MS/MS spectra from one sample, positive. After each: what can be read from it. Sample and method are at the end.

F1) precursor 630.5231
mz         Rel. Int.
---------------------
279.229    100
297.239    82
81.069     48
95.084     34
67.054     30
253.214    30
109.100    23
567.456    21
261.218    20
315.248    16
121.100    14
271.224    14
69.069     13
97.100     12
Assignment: By mass alone: 67.054 C5H7+. tR 7.7 min.

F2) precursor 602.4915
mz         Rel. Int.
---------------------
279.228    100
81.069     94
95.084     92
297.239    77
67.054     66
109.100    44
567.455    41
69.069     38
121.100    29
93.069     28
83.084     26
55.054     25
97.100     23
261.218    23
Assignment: Mass differences fit H2O + NH3 to 567.455. By mass alone: 67.054 C5H7+, 55.054 C4H7+. tR 7.7 min.

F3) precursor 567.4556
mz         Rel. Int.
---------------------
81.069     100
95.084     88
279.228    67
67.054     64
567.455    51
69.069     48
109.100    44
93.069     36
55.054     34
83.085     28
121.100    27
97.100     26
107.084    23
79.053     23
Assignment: By mass alone: 67.054 C5H7+, 55.054 C4H7+. tR 7.7 min.

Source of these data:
Organism: Mus musculus
MS platform: Q Exactive
This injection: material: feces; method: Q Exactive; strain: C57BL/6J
Study: Hyperglycemic Gut Antibiotic Resilience
